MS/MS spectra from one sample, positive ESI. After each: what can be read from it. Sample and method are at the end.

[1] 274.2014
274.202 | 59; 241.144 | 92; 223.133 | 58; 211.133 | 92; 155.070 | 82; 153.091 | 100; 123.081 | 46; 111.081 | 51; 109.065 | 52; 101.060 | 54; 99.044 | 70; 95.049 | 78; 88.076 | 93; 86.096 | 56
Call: Tentative composition C14H28NO4+. This scan alone may not settle the call. Retention 133 s.
Peak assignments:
- 86.096 C5H12N+ (loss of C9H16O4)
- 88.076 C4H10NO+ (loss of C10H18O3)
- 95.049 C6H7O+ (loss of C8H21NO3)
- 99.044 C5H7O2+ (loss of C9H21NO2)
- 101.060 C5H9O2+ (loss of C9H19NO2)
- 109.065 C7H9O+ (loss of C7H19NO3)
- 111.081 C7H11O+ (loss of C7H17NO3)
- 123.081 C8H11O+ (loss of C6H17NO3)
- 211.133 C12H19O3+ (loss of C2H9NO)
- 274.202 C14H28NO4+ (precursor)

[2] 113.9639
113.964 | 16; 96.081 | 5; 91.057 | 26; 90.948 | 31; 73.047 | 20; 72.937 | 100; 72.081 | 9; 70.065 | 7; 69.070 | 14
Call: Probably not a sample metabolite as such: iron adduct ion, FeC2H4NO+. Retention 133 s.

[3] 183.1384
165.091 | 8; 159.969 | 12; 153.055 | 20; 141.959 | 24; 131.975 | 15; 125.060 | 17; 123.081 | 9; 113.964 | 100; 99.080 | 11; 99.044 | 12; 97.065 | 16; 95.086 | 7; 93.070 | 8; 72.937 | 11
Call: Composition C11H19O2+; not identified further. This scan alone may not settle the call. Much of the strong signal is not assigned to this ion. Retention 134 s.

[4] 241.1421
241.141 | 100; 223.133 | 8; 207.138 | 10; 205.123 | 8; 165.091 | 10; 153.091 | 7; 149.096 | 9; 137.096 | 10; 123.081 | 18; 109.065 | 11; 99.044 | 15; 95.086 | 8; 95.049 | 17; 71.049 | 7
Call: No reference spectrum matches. Formula: undetermined. Neutral losses: H2O to 223.133. Small ions: 149.096 C10H13O+, 137.096 C9H13O+, 123.081 C8H11O+, 109.065 C7H9O+, 99.044 C5H7O2+, 95.086 C7H11+, 95.049 C6H7O+, 71.049 C4H7O+. Retention 135 s.

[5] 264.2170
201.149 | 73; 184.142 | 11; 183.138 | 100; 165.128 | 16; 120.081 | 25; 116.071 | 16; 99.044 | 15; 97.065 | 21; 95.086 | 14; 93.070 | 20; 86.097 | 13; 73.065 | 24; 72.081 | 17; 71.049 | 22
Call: Tentative composition C13H30NO4+. Retention 135 s.
Peak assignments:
- 71.049 C4H7O+ (loss of C9H23NO3)
- 73.065 C4H9O+ (loss of C9H21NO3)
- 93.070 C7H9+ (loss of C6H21NO4)
- 95.086 C7H11+ (loss of C6H19NO4)
- 97.065 C6H9O+ (loss of C7H21NO3)
- 99.044 C5H7O2+ (loss of C8H23NO2)
- 165.128 C11H17O+ (loss of C2H13NO3)
- 183.138 C11H19O2+ (loss of C2H11NO2)
- 201.149 C11H21O3+ (loss of C2H9NO)

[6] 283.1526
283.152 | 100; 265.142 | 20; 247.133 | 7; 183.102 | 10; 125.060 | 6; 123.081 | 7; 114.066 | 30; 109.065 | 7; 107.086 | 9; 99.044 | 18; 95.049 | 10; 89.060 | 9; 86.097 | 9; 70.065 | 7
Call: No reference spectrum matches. Formula: undetermined. Neutral losses: H2O to 265.142, 2 H2O to 247.133. Small ions: 125.060 C7H9O2+, 123.081 C8H11O+, 114.066 C4H8N3O+, 109.065 C7H9O+, 107.086 C8H11+, 99.044 C5H7O2+, 95.049 C6H7O+, 89.060 C4H9O2+, 86.097 C5H12N+, 70.065 C4H8N+. Commonly read as 89.060 (polyethylene glycol unit), 86.097 (leucine or isoleucine immonium), 70.065 (proline immonium), though other structures fit. Retention 137 s.

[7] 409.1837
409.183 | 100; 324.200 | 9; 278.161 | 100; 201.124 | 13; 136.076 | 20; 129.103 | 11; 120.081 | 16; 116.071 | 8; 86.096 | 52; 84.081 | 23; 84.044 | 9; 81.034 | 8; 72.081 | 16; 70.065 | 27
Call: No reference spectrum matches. Ranked ion formulas (unconfirmed): C17H25N6O6+ (89% of fragment height). Small ions: 136.076 C8H10NO+, 129.103 C6H13N2O+, 120.081 C8H10N+, 116.071 C5H10NO2+, 86.096 C5H12N+, 84.081 C5H10N+, 84.044 C4H6NO+, 81.034 C5H5O+, 72.081 C4H10N+, 70.065 C4H8N+. Commonly read as 136.076 (tyrosine immonium), 120.081 (phenylalanine immonium), 84.081 (lysine or pipecolate immonium), though other structures fit. Retention 137 s.

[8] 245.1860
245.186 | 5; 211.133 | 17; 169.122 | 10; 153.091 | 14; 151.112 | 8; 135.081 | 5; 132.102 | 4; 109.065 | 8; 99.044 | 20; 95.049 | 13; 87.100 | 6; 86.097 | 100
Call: Tentatively Leucylleucine, CC(C)CC(N)C(=O)NC(CC(C)C)C(=O)O or a related isomer (C12H24N2O3, [M+H]+). Class: Carboxylic acids and derivatives. Retention 137 s.
Candidates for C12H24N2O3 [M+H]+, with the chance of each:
- H-Leu-Ile-OH, CCC(C)C(NC(=O)C(N)CC(C)C)C(=O)O, p=6%
- Leucylleucine, CC(C)CC(N)C(=O)NC(CC(C)C)C(=O)O, p=5%
- other, p=89%
Peak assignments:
- 86.097 C5H12N+ (loss of C7H13NO3)
- 95.049 C6H7O+ (loss of C6H18N2O2)
- 99.044 C5H7O2+ (loss of C7H18N2O)
- 109.065 C7H9O+ (loss of C5H16N2O2)
- 132.102 C6H14NO2+ (loss of C6H11NO)
- 135.081 C9H11O+ (loss of C3H14N2O2)
- 151.112 C10H15O+ (loss of C2H10N2O2)
- 153.091 C9H13O2+ (loss of C3H12N2O)
- 169.122 C10H17O2+ (loss of C2H8N2O)
- 245.186 C12H25N2O3+ (precursor)

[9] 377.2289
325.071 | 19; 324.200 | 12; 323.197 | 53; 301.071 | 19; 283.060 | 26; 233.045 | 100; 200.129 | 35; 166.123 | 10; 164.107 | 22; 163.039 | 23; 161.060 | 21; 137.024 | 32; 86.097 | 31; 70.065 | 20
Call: Likely formula C17H32N2O7 ([M+H]+, ion C17H33N2O7+). This scan alone may not settle the call. Retention 137 s.
Peak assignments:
- 70.065 C4H8N+
- 86.097 C5H12N+
- 137.024 C7H5O3+
- 161.060 C10H9O2+
- 163.039 C9H7O3+
- 164.107 C10H14NO+
- 166.123 C10H16NO+
- 200.129 C10H18NO3+ (loss of C7H15NO4)
- 323.197 C17H27N2O4+ (loss of 3 H2O)

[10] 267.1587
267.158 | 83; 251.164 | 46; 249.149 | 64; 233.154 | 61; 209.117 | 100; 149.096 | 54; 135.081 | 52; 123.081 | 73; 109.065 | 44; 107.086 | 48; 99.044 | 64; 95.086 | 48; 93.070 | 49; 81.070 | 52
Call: Tentative composition C15H23O4+. This scan alone may not settle the call. Retention 138 s.
Peak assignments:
- 81.070 C6H9+ (loss of C9H14O4)
- 93.070 C7H9+ (loss of C8H14O4)
- 95.086 C7H11+ (loss of C8H12O4)
- 99.044 C5H7O2+ (loss of C10H16O2)
- 107.086 C8H11+ (loss of C7H12O4)
- 109.065 C7H9O+ (loss of C8H14O3)
- 123.081 C8H11O+ (loss of C7H12O3)
- 135.081 C9H11O+ (loss of C6H12O3)
- 149.096 C10H13O+ (loss of C5H10O3)
- 209.117 C12H17O3+ (loss of C3H6O)
- 249.149 C15H21O3+ (loss of H2O)
- 267.158 C15H23O4+ (precursor)

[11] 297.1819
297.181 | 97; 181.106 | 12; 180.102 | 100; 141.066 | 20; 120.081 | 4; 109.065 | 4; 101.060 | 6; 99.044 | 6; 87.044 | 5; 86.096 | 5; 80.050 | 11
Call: Tentative composition C15H25N2O4+. This scan alone may not settle the call. Retention 139 s.
Peak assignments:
- 80.050 C5H6N+
- 86.096 C5H12N+
- 87.044 C4H7O2+
- 99.044 C5H7O2+ (loss of C10H18N2O2)
- 101.060 C5H9O2+ (loss of C10H16N2O2)
- 109.065 C7H9O+ (loss of C8H16N2O3)
- 120.081 C8H10N+ (loss of C7H15NO4)
- 141.066 C6H9N2O2+ (loss of C9H16O2)
- 180.102 C10H14NO2+ (loss of C5H11NO2)
- 297.181 C15H25N2O4+ (precursor)

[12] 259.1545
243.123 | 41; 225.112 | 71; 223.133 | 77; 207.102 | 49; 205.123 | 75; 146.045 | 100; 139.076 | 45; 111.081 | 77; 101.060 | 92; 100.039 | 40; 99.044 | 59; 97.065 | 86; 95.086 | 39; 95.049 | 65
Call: Composition C13H23O5+; not identified further. Retention 140 s.
Peak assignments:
- 95.049 C6H7O+ (loss of C7H16O4)
- 95.086 C7H11+ (loss of C6H12O5)
- 97.065 C6H9O+ (loss of C7H14O4)
- 99.044 C5H7O2+ (loss of C8H16O3)
- 101.060 C5H9O2+ (loss of C8H14O3)
- 111.081 C7H11O+ (loss of C6H12O4)
- 139.076 C8H11O2+ (loss of C5H12O3)
- 205.123 C13H17O2+ (loss of 3 H2O)
- 207.102 C12H15O3+ (loss of CH8O2)
- 223.133 C13H19O3+ (loss of 2 H2O)
- 225.112 C12H17O4+ (loss of CH6O)
- 243.123 C12H19O5+ (loss of CH4)

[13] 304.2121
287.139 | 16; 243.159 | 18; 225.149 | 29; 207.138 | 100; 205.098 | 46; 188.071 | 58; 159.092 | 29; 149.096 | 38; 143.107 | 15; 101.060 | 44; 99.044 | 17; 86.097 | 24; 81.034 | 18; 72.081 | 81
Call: Composition C15H30NO5+; not identified further. This scan alone may not settle the call. Retention 141 s.
Peak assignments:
- 81.034 C5H5O+
- 99.044 C5H7O2+
- 101.060 C5H9O2+
- 143.107 C8H15O2+ (loss of C7H15NO3)
- 149.096 C10H13O+ (loss of C5H17NO4)
- 207.138 C13H19O2+ (loss of C2H11NO3)
- 225.149 C13H21O3+ (loss of C2H9NO2)
- 243.159 C13H23O4+ (loss of C2H7NO)

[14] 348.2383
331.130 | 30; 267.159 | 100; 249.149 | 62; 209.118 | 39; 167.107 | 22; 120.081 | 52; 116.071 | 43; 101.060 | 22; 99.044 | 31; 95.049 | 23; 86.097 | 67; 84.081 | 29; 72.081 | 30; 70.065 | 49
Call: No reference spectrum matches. Ranked ion formulas (unconfirmed): C17H34NO6+ (82% of fragment height). Assuming C17H34NO6+: fragments: 267.159 C15H23O4+, 249.149 C15H21O3+, 167.107 C10H15O2+, 101.060 C5H9O2+, 99.044 C5H7O2+, 95.049 C6H7O+. Retention 141 s.

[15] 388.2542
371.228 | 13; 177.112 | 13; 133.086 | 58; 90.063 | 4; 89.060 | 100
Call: Likely Octaethylene glycol, OCCOCCOCCOCCOCCOCCOCCOCCO (C16H34O9, [M+NH4]+). Class: Organooxygen compounds. Retention 142 s.
Candidates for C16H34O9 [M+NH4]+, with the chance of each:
- Octaethylene glycol, OCCOCCOCCOCCOCCOCCOCCOCCO, p=74%
- other, p=26%
Peak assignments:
- 89.060 C4H9O2+ (piece *CCOCCO)
- 133.086 C6H13O3+ (piece *CCOCCOCCO)
- 177.112 C8H17O4+ (piece *CCOCCOCCOCCO)
- 371.228 C16H35O9+ (loss of NH3)

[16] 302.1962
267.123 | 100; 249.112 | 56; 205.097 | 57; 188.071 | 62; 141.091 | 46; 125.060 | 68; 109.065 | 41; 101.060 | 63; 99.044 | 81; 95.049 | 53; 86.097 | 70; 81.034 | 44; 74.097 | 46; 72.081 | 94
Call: Tentative composition C15H28NO5+. This scan alone may not settle the call. Retention 143 s.
Peak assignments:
- 72.081 C4H10N+
- 74.097 C4H12N+
- 81.034 C5H5O+
- 86.097 C5H12N+
- 95.049 C6H7O+
- 99.044 C5H7O2+
- 101.060 C5H9O2+
- 109.065 C7H9O+ (loss of C8H19NO4)
- 125.060 C7H9O2+ (loss of C8H19NO3)
- 141.091 C8H13O2+ (loss of C7H15NO3)

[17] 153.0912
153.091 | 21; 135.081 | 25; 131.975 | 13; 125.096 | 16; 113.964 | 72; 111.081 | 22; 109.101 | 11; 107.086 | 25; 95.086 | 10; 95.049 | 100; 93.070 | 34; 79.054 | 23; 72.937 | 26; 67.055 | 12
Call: Likely formula C9H12O2 ([M+H]+, ion C9H13O2+). Retention 144 s.
Peak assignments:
- 67.055 C5H7+ (loss of C4H6O2)
- 79.054 C6H7+ (loss of C3H6O2)
- 93.070 C7H9+ (loss of C2H4O2)
- 95.049 C6H7O+ (loss of C3H6O)
- 95.086 C7H11+ (loss of C2H2O2)
- 107.086 C8H11+ (loss of CH2O2)
- 109.101 C8H13+ (loss of CO2)
- 111.081 C7H11O+ (loss of C2H2O)
- 125.096 C8H13O+ (loss of CO)
- 135.081 C9H11O+ (loss of H2O)
- 153.091 C9H13O2+ (precursor)

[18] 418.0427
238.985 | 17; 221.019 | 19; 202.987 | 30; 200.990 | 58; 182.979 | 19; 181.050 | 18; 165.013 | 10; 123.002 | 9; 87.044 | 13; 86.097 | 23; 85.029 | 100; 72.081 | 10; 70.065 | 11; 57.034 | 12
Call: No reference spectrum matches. Formula: undetermined. Small ions: 87.044 C4H7O2+, 86.097 C5H12N+, 85.029 C4H5O2+, 72.081 C4H10N+, 70.065 C4H8N+, 57.034 C3H5O+. Commonly read as 86.097 (leucine or isoleucine immonium), though other structures fit. Retention 144 s.

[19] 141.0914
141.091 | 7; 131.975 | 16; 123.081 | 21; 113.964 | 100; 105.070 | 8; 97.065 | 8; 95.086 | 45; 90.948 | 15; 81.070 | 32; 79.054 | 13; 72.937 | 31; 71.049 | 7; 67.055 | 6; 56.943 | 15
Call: Composition C8H13O2+; not identified further. Much of the strong signal is not assigned to this ion. Retention 145 s.

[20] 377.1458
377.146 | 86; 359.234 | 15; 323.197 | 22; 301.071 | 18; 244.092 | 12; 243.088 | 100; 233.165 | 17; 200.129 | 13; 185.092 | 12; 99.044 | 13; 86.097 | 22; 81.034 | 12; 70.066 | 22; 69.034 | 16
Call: Likely Riboflavin, Cc1cc2nc3c(=O)[nH]c(=O)nc-3n(CC(O)C(O)C(O)CO)c2cc1C (C17H20N4O6, [M+H]+). Retention 145 s.
Candidates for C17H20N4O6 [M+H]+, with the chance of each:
- Riboflavin, Cc1cc2nc3c(=O)[nH]c(=O)nc-3n(CC(O)C(O)C(O)CO)c2cc1C, p=78%
- Cc1cc2nc(-c3nnco3)c(=O)n(CC(O)C(O)C(O)CO)c2cc1C, p=7%
- Cc1cccc2c1nc1c(=O)n(C)c(=O)nc-1n2CC(O)C(O)C(O)CO, p=5%
- Cc1cc2nc3[nH]c(=O)n(CC(O)C(O)C(O)CO)c(=O)c3nc2cc1C, p=4%
- other, p=6%
Peak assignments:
- 69.034 C4H5O+
- 70.066 C4H8N+
- 81.034 C5H5O+
- 86.097 C5H12N+
- 99.044 C5H7O2+
- 185.092 C8H13N2O3+ (loss of C9H8N2O3)
- 233.165 C14H21N2O+ (loss of C3N2O5)
- 243.088 C12H11N4O2+ (piece *n1c2nc(=O)[nH]c(=O)c-2nc2cc(C)c(C)cc21)
- 377.146 C17H21N4O6+ (precursor)

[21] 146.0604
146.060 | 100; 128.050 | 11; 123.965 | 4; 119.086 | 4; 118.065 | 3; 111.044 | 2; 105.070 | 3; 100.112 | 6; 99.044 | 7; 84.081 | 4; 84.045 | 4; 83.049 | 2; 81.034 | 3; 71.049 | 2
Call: Tentative composition C9H8NO+. Retention 146 s.

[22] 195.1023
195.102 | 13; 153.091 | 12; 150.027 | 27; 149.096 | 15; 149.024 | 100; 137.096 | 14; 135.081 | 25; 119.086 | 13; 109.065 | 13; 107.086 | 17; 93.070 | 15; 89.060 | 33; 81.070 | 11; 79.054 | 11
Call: Tentative composition C11H15O3+. Retention 146 s.
Peak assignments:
- 79.054 C6H7+ (loss of C5H8O3)
- 81.070 C6H9+ (loss of C5H6O3)
- 93.070 C7H9+ (loss of C4H6O3)
- 107.086 C8H11+ (loss of C3H4O3)
- 109.065 C7H9O+ (loss of C4H6O2)
- 119.086 C9H11+ (loss of C2H4O3)
- 135.081 C9H11O+ (loss of C2H4O2)
- 137.096 C9H13O+ (loss of C2H2O2)
- 149.096 C10H13O+ (loss of CH2O2)
- 153.091 C9H13O2+ (loss of C2H2O)
- 195.102 C11H15O3+ (precursor)

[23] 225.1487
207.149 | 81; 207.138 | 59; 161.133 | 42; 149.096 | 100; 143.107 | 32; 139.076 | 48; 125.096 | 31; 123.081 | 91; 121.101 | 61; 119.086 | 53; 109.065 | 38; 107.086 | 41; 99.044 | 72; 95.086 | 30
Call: Likely formula C13H20O3 ([M+H]+, ion C13H21O3+). Retention 147 s.
Peak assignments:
- 95.086 C7H11+ (loss of C6H10O3)
- 99.044 C5H7O2+ (loss of C8H14O)
- 107.086 C8H11+ (loss of C5H10O3)
- 109.065 C7H9O+ (loss of C6H12O2)
- 119.086 C9H11+ (loss of C4H10O3)
- 121.101 C9H13+ (loss of C4H8O3)
- 123.081 C8H11O+ (loss of C5H10O2)
- 125.096 C8H13O+ (loss of C5H8O2)
- 139.076 C8H11O2+ (loss of C5H10O)
- 143.107 C8H15O2+ (loss of C5H6O)
- 149.096 C10H13O+ (loss of C3H8O2)
- 161.133 C12H17+ (loss of CH2O2 + H2O)
- 207.138 C13H19O2+ (loss of H2O)

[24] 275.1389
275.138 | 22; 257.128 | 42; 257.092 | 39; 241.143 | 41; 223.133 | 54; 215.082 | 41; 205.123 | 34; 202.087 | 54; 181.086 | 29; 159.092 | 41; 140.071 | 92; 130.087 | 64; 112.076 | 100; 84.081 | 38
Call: Likely formula C15H18N2O3 ([M+H]+, ion C15H19N2O3+). This scan alone may not settle the call. Retention 147 s.
Peak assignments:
- 84.081 C5H10N+ (loss of C10H9NO3)
- 112.076 C6H10NO+ (loss of C9H9NO2)
- 130.087 C6H12NO2+ (loss of C9H7NO)
- 140.071 C7H10NO2+ (loss of C8H9NO)
- 159.092 C10H11N2+ (loss of C5H8O3)
- 181.086 C10H13O3+ (loss of C5H6N2)
- 202.087 C12H12NO2+ (loss of C3H7NO)
- 205.123 C13H17O2+ (loss of C2H2N2O)
- 215.082 C12H11N2O2+ (loss of C3H8O)
- 257.128 C15H17N2O2+ (loss of H2O)
- 275.138 C15H19N2O3+ (precursor)

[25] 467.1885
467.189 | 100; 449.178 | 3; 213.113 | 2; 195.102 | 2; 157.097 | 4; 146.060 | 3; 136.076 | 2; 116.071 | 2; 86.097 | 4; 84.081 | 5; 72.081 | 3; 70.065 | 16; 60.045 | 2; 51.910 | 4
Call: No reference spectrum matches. Ranked ion formulas (unconfirmed): C18H31N2O12+ (90% of fragment height). Neutral losses: H2O to 449.178. Small ions: 157.097 C7H13N2O2+, 136.076 C8H10NO+, 116.071 C5H10NO2+, 86.097 C5H12N+, 84.081 C5H10N+, 72.081 C4H10N+, 70.065 C4H8N+, 60.045 C2H6NO+. Commonly read as 86.097 (leucine or isoleucine immonium), 84.081 (lysine or pipecolate immonium), 70.065 (proline immonium), though other structures fit. Retention 148 s.

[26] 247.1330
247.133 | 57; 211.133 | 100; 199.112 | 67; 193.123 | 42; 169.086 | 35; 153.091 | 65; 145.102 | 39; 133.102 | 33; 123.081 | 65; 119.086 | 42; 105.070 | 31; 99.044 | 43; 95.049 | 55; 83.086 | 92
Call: Composition C15H19O3+; not identified further. Retention 148 s.
Peak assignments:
- 83.086 C6H11+ (loss of C9H8O3)
- 95.049 C6H7O+ (loss of C9H12O2)
- 99.044 C5H7O2+ (loss of C10H12O)
- 105.070 C8H9+ (loss of C7H10O3)
- 119.086 C9H11+ (loss of C6H8O3)
- 123.081 C8H11O+ (loss of C7H8O2)
- 133.102 C10H13+ (loss of C5H6O3)
- 145.102 C11H13+ (loss of C4H6O3)
- 153.091 C9H13O2+ (loss of C6H6O)
- 169.086 C9H13O3+ (loss of C6H6)
- 193.123 C12H17O2+ (loss of C3H2O)
- 199.112 C14H15O+ (loss of CH4O2)
- 247.133 C15H19O3+ (precursor)

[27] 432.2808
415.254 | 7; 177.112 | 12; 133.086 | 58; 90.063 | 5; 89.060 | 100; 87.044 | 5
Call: Likely Nonaethylene glycol, OCCOCCOCCOCCOCCOCCOCCOCCOCCO (C18H38O10, [M+NH4]+). Class: Organooxygen compounds. Retention 149 s.
Candidates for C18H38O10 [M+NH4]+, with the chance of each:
- Nonaethylene glycol, OCCOCCOCCOCCOCCOCCOCCOCCOCCO, p=88%
- other, p=12%
Peak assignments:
- 87.044 C4H7O2+
- 89.060 C4H9O2+ (piece *CCOCCO)
- 133.086 C6H13O3+ (piece *CCOCCOCCO)
- 177.112 C8H17O4+ (piece *CCOCCOCCOCCO)
- 415.254 C18H39O10+ (loss of NH3)

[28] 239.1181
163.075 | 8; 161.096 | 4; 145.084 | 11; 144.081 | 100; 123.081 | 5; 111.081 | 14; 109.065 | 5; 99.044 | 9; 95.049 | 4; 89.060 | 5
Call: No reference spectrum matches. Ranked ion formulas (unconfirmed): C15H15N2O+ (60% of fragment height). Small ions: 144.081 C10H10N+, 111.081 C7H11O+. Retention 151 s.

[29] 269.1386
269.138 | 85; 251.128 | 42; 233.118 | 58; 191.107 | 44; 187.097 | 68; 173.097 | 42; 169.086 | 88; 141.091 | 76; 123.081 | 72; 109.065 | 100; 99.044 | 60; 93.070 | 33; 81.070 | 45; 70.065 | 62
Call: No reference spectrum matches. Formula: undetermined. Neutral losses: H2O to 251.128, 2 H2O to 233.118, C6H10O4 to 123.081. Small ions: 141.091 C8H13O2+, 123.081 C8H11O+, 109.065 C7H9O+, 99.044 C5H7O2+, 93.070 C7H9+, 81.070 C6H9+, 70.065 C4H8N+. Commonly read as 70.065 (proline immonium), though other structures fit. Retention 152 s.

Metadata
Sample origin: Homo sapiens
Mass spectrometer: Q Exactive
Study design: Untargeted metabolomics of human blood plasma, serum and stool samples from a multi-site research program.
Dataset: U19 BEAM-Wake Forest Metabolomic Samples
Tags: Serum, Plasma, Fecal
